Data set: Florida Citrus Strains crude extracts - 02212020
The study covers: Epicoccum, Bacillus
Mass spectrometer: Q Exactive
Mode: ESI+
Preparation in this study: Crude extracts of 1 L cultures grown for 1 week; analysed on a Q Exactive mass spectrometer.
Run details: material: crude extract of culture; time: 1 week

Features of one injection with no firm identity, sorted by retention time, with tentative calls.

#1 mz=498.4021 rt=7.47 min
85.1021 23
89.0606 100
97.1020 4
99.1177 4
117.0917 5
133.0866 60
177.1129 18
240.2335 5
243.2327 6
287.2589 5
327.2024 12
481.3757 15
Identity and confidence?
Tentatively CCCCCCCCCCCOCCOCCOCCOCCOCCOCCOCCO or a related isomer (C25H52O8, [M+NH4]+). Likely class: Organooxygen compounds.
Possible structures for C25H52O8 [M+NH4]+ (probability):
  CCCCCCCCCCCOCCOCCOCCOCCOCCOCCOCCO, p=55%
  other, p=45%
Peaks:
  m/z 85.1021 C6H13+
  m/z 89.0606 C4H9O2+
  m/z 97.1020 C7H13+
  m/z 99.1177 C7H15+
  m/z 117.0917 C6H13O2+
  m/z 133.0866 C6H13O3+
  m/z 177.1129 C8H17O4+
  m/z 240.2335 C15H30NO+
  m/z 243.2327 C15H31O2+
  m/z 327.2024 C14H31O8+
  m/z 481.3757 C25H53O8+ (loss of NH3)

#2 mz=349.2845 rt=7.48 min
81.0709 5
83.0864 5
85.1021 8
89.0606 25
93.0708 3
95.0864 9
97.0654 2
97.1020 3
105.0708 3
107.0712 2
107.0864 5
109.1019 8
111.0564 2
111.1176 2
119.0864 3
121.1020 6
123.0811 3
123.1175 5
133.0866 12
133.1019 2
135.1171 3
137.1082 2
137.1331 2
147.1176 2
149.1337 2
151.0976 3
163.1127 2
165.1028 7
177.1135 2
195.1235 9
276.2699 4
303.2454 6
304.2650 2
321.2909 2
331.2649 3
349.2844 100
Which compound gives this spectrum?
Likely formula C19H38N2O2 ([M+Na]+, ion C19H38N2NaO2+). This ion alone may not settle the call.
Peaks:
  m/z 81.0709 C6H9+
  m/z 83.0864 C6H11+
  m/z 85.1021 C6H13+
  m/z 93.0708 C7H9+
  m/z 95.0864 C7H11+
  m/z 97.0654 C6H9O+
  m/z 97.1020 C7H13+
  m/z 105.0708 C8H9+
  m/z 107.0864 C8H11+
  m/z 109.1019 C8H13+
  m/z 111.0564 C5H7N2O+
  m/z 111.1176 C8H15+
  m/z 119.0864 C9H11+
  m/z 121.1020 C9H13+
  m/z 123.0811 C8H11O+
  m/z 123.1175 C9H15+
  m/z 133.1019 C10H13+
  m/z 135.1171 C10H15+
  m/z 137.1082 C8H13N2+
  m/z 137.1331 C10H17+
  m/z 147.1176 C11H15+
  m/z 149.1337 C11H17+
  m/z 163.1127 C11H15O+
  m/z 276.2699 C19H34N+ (loss of H4NNaO2)
  m/z 349.2844 precursor

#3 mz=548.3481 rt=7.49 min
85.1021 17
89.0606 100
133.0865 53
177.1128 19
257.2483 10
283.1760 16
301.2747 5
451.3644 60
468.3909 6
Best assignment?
Tentatively CCCCCCCCCCCCOCCOCCOCCOCCOCCOCCOS(=O)(=O)O or a related isomer (C24H50O10S, [M+NH4]+). Likely class: Organic sulfuric acids and derivatives.
Possible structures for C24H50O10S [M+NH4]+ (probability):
  CCCCCCCCCCCCOCCOCCOCCOCCOCCOCCOS(=O)(=O)O, p=70%
  other, p=30%
Peaks:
  m/z 85.1021 C6H13+
  m/z 89.0606 C4H9O2+
  m/z 133.0865 C6H13O3+
  m/z 177.1128 C8H17O4+
  m/z 257.2483 C16H33O2+
  m/z 283.1760 C12H27O7+
  m/z 301.2747 C18H37O3+
  m/z 451.3644 C24H51O7+ (loss of H3NO3S)

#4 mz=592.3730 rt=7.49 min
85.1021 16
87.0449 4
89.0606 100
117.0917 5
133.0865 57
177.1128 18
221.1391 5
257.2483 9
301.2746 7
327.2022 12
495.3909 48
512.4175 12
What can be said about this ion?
Tentatively CCCCCCCCCCCCOCCOCCOCCOCCOCCOCCOCCOS(=O)(=O)O or a related isomer (C26H54O11S, [M+NH4]+). Likely class: Organic sulfuric acids and derivatives.
Possible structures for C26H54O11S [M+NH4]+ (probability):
  CCCCCCCCCCCCOCCOCCOCCOCCOCCOCCOCCOS(=O)(=O)O, p=35%
  other, p=65%
Peaks:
  m/z 85.1021 C6H13+
  m/z 87.0449 C4H7O2+
  m/z 89.0606 C4H9O2+
  m/z 117.0917 C6H13O2+
  m/z 133.0865 C6H13O3+
  m/z 177.1128 C8H17O4+
  m/z 221.1391 C10H21O5+
  m/z 257.2483 C16H33O2+
  m/z 301.2746 C18H37O3+
  m/z 327.2022 C14H31O8+
  m/z 495.3909 C26H55O8+ (loss of H3NO3S)

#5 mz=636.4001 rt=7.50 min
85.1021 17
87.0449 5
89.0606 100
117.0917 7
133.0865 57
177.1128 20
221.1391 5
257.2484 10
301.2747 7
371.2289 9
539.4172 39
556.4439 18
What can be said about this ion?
Tentatively CCCCCCCCCCCCOCCOCCOCCOCCOCCOCCOCCOCCOS(=O)(=O)O or a related isomer (C28H58O12S, [M+NH4]+). Likely class: Organic sulfuric acids and derivatives.
Possible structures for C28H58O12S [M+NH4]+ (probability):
  CCCCCCCCCCCCOCCOCCOCCOCCOCCOCCOCCOCCOS(=O)(=O)O, p=42%
  other, p=58%
Peaks:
  m/z 85.1021 C6H13+
  m/z 87.0449 C4H7O2+
  m/z 89.0606 C4H9O2+
  m/z 117.0917 C6H13O2+
  m/z 133.0865 C6H13O3+
  m/z 177.1128 C8H17O4+
  m/z 221.1391 C10H21O5+
  m/z 257.2484 C16H33O2+
  m/z 301.2747 C18H37O3+
  m/z 371.2289 C16H35O9+
  m/z 539.4172 C28H59O9+ (loss of H3NO3S)

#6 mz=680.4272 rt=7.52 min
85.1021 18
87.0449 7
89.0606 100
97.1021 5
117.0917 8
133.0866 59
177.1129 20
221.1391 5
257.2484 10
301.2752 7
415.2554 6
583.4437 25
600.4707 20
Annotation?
Tentatively CCCCCCCCCCCCOCCOCCOCCOCCOCCOCCOCCOCCOCCOS(=O)(=O)O or a related isomer (C30H62O13S, [M+NH4]+). Likely class: Organic sulfuric acids and derivatives.
Possible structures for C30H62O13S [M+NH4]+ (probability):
  CCCCCCCCCCCCOCCOCCOCCOCCOCCOCCOCCOCCOCCOS(=O)(=O)O, p=54%
  other, p=46%
Peaks:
  m/z 85.1021 C6H13+
  m/z 87.0449 C4H7O2+
  m/z 89.0606 C4H9O2+
  m/z 97.1021 C7H13+
  m/z 117.0917 C6H13O2+
  m/z 133.0866 C6H13O3+
  m/z 177.1129 C8H17O4+
  m/z 221.1391 C10H21O5+
  m/z 257.2484 C16H33O2+
  m/z 301.2752 C18H37O3+
  m/z 415.2554 C18H39O10+
  m/z 583.4437 C30H63O10+ (loss of H3NO3S)

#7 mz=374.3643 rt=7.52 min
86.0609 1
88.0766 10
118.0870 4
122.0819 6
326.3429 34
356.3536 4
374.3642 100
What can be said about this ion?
Tentatively N,N-bis(2-hydroxyethyl)octadecan-1-amine oxide, CCCCCCCCCCCCCCCCCC[N+]([O-])(CCO)CCO or a related isomer (C22H47NO3, [M+H]+). Likely class: Organonitrogen compounds.
Possible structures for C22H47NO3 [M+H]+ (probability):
  N,N-bis(2-hydroxyethyl)octadecan-1-amine oxide, CCCCCCCCCCCCCCCCCC[N+]([O-])(CCO)CCO, p=65%
  other, p=35%
Peaks:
  m/z 86.0609 C4H8NO+
  m/z 88.0766 C4H10NO+
  m/z 118.0870 C5H12NO2+
  m/z 122.0819 C4H12NO3+
  m/z 326.3429 C21H44NO+ (loss of CH4O2)
  m/z 356.3536 C22H46NO2+ (loss of H2O)
  m/z 374.3642 precursor

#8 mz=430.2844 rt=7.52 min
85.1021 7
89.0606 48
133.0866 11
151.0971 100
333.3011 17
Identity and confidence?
Tentatively 2-[2-(2-tridecoxyethoxy)ethoxy]ethyl hydrogen sulfate, CCCCCCCCCCCCCOCCOCCOCCOS(=O)(=O)O or a related isomer (C19H40O7S, [M+NH4]+). Likely class: Organic sulfuric acids and derivatives.
Possible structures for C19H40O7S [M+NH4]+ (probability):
  2-[2-(2-tridecoxyethoxy)ethoxy]ethyl hydrogen sulfate, CCCCCCCCCCCCCOCCOCCOCCOS(=O)(=O)O, p=42%
  other, p=58%
Peaks:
  m/z 85.1021 C6H13+
  m/z 89.0606 C4H9O2+
  m/z 133.0866 C6H13O3+
  m/z 151.0971 C6H15O4+
  m/z 333.3011 C19H41O4+ (loss of H3NO3S)

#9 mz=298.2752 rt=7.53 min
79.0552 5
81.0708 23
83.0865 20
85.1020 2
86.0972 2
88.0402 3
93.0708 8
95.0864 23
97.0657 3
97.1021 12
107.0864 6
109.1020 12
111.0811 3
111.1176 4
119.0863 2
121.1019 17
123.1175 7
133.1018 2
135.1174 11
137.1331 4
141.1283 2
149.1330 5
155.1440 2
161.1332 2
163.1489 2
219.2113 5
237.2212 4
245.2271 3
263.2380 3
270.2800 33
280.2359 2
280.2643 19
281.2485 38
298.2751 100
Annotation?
A weak lead: NAE 16:1, C18H35NO2, [M+H]+.
Peaks:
  m/z 79.0552 C6H7+
  m/z 81.0708 C6H9+
  m/z 83.0865 C6H11+
  m/z 85.1020 C6H13+
  m/z 86.0972 C5H12N+
  m/z 88.0402 C3H6NO2+
  m/z 93.0708 C7H9+
  m/z 95.0864 C7H11+
  m/z 97.0657 C6H9O+
  m/z 97.1021 C7H13+
  m/z 107.0864 C8H11+
  m/z 109.1020 C8H13+
  m/z 111.0811 C7H11O+
  m/z 111.1176 C8H15+
  m/z 119.0863 C9H11+
  m/z 121.1019 C9H13+
  m/z 123.1175 C9H15+
  m/z 133.1018 C10H13+
  m/z 135.1174 C10H15+
  m/z 137.1331 C10H17+
  m/z 141.1283 C9H17O+
  m/z 149.1330 C11H17+
  m/z 155.1440 C10H19O+
  m/z 161.1332 C12H17+
  m/z 163.1489 C12H19+
  m/z 219.2113 C16H27+ (loss of C2H9NO2)
  m/z 245.2271 C18H29+ (loss of 2 H2O + NH3)
  m/z 263.2380 C18H31O+ (loss of H2O + NH3)
  m/z 270.2800 C17H36NO+ (loss of CO)
  m/z 280.2643 C18H34NO+ (loss of H2O)
  m/z 281.2485 C18H33O2+ (loss of NH3)
  m/z 298.2751 precursor

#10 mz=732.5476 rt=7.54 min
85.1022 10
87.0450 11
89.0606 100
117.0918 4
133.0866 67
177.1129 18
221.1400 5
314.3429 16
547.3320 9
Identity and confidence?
Tentatively CCCCCCCCCCCCOCCOCCOCCOCCOCCOCCOCCOCCOCCOCCOCCOCCO or a related isomer (C36H74O13, [M+NH4]+). Likely class: Organooxygen compounds.
Possible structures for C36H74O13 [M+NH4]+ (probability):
  CCCCCCCCCCCCOCCOCCOCCOCCOCCOCCOCCOCCOCCOCCOCCOCCO, p=52%
  other, p=48%
Peaks:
  m/z 85.1022 C6H13+
  m/z 87.0450 C4H7O2+
  m/z 89.0606 C4H9O2+
  m/z 117.0918 C6H13O2+
  m/z 133.0866 C6H13O3+
  m/z 177.1129 C8H17O4+
  m/z 221.1400 C10H21O5+
  m/z 314.3429 C20H44NO+

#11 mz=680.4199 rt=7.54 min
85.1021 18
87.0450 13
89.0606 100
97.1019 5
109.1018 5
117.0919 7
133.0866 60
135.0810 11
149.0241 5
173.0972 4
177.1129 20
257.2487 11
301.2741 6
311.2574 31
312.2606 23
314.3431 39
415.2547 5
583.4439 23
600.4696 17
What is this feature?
Fragments with one fitting formula: 135.0810 C9H11O+, 133.0866 C6H13O3+, 117.0919 C6H13O2+, 97.1019 C7H13+, 89.0606 C4H9O2+, 87.0450 C4H7O2+, 85.1021 C6H13+. Commonly read as 133.0866 (polyethylene glycol unit), 89.0606 (polyethylene glycol unit), though other structures fit.

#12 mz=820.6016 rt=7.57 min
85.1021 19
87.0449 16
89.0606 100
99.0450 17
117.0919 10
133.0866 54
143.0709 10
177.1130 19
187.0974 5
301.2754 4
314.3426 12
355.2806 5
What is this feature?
Likely formula C40H82O15 ([M+NH4]+, ion C40H86NO15+).
Possible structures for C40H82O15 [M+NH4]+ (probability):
  CCCCCCCCCCCCOCCOCCOCCOCCOCCOCCOCCOCCOCCOCCOCCOCCOCCOCCO, p=30%
  other, p=70%
Peaks:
  m/z 85.1021 C6H13+
  m/z 87.0449 C4H7O2+
  m/z 89.0606 C4H9O2+
  m/z 99.0450 C5H7O2+
  m/z 117.0919 C6H13O2+
  m/z 133.0866 C6H13O3+
  m/z 143.0709 C7H11O3+
  m/z 177.1130 C8H17O4+
  m/z 187.0974 C9H15O4+
  m/z 301.2754 C18H37O3+
  m/z 314.3426 C20H44NO+

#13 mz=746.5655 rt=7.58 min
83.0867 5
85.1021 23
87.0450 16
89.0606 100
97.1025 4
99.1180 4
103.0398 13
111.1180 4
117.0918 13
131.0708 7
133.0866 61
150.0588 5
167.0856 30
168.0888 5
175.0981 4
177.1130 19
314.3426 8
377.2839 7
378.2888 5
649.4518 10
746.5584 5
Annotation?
Likely formula C37H76O13 ([M+NH4]+, ion C37H80NO13+).
Possible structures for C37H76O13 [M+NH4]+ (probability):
  CCCCCCCCCCCCCOCCOCCOCCOCCOCCOCCOCCOCCOCCOCCOCCOCCO, p=37%
  CC(C)CCCCCCCCCCOCCOCCOCCOCCOCCOCCOCCOCCOCCOCCOCCOCCO, p=4%
  other, p=59%
Peaks:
  m/z 83.0867 C6H11+
  m/z 85.1021 C6H13+
  m/z 87.0450 C4H7O2+
  m/z 89.0606 C4H9O2+
  m/z 97.1025 C7H13+
  m/z 99.1180 C7H15+
  m/z 103.0398 C4H7O3+
  m/z 111.1180 C8H15+
  m/z 117.0918 C6H13O2+
  m/z 131.0708 C6H11O3+
  m/z 133.0866 C6H13O3+
  m/z 167.0856 C13H11+
  m/z 175.0981 C8H15O4+
  m/z 177.1130 C8H17O4+
  m/z 314.3426 C20H44NO+
  m/z 746.5584 precursor

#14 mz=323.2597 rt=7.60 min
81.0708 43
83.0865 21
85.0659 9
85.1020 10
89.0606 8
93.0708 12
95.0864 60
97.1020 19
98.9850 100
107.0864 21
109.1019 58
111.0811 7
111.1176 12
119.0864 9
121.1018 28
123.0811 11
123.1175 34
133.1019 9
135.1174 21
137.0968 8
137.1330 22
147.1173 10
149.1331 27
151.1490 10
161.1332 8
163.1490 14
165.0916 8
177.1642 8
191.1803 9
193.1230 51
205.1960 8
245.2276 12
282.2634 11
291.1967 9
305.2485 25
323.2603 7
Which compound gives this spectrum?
The ion is C20H35O3+.
Peaks:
  m/z 81.0708 C6H9+
  m/z 83.0865 C6H11+
  m/z 85.0659 C5H9O+
  m/z 85.1020 C6H13+
  m/z 93.0708 C7H9+
  m/z 95.0864 C7H11+
  m/z 97.1020 C7H13+
  m/z 107.0864 C8H11+
  m/z 109.1019 C8H13+
  m/z 111.0811 C7H11O+
  m/z 111.1176 C8H15+
  m/z 119.0864 C9H11+
  m/z 121.1018 C9H13+
  m/z 123.0811 C8H11O+
  m/z 123.1175 C9H15+
  m/z 133.1019 C10H13+
  m/z 135.1174 C10H15+
  m/z 137.0968 C9H13O+
  m/z 137.1330 C10H17+
  m/z 147.1173 C11H15+
  m/z 149.1331 C11H17+
  m/z 151.1490 C11H19+
  m/z 161.1332 C12H17+
  m/z 163.1490 C12H19+
  m/z 165.0916 C10H13O2+
  m/z 177.1642 C13H21+
  m/z 191.1803 C14H23+
  m/z 193.1230 C12H17O2+
  m/z 205.1960 C15H25+
  m/z 245.2276 C18H29+ (loss of C2H6O3)
  m/z 305.2485 C20H33O2+ (loss of H2O)
  m/z 323.2603 precursor

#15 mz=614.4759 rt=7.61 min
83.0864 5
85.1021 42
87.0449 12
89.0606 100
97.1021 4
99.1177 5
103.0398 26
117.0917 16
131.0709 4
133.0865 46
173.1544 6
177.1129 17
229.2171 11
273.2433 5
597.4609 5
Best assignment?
Formula candidates: C33H64N3O7+ (score 0.48, explains 97%). Fragments with one fitting formula: 173.1544 C10H21O2+, 133.0865 C6H13O3+, 117.0917 C6H13O2+, 103.0398 C4H7O3+, 89.0606 C4H9O2+, 87.0449 C4H7O2+, 85.1021 C6H13+, 83.0864 C6H11+. Commonly read as 133.0865 (polyethylene glycol unit), 89.0606 (polyethylene glycol unit), though other structures fit.

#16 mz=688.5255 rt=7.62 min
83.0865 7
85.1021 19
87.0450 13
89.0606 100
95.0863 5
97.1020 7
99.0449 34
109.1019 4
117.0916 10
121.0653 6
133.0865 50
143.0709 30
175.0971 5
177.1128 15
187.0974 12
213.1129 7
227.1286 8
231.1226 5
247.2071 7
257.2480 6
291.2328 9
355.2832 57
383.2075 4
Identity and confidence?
Fragments with one fitting formula: 143.0709 C7H11O3+, 133.0865 C6H13O3+, 121.0653 C8H9O+, 117.0916 C6H13O2+, 99.0449 C5H7O2+, 97.1020 C7H13+, 89.0606 C4H9O2+, 87.0450 C4H7O2+, 85.1021 C6H13+, 83.0865 C6H11+. Commonly read as 133.0865 (polyethylene glycol unit), 89.0606 (polyethylene glycol unit), though other structures fit.
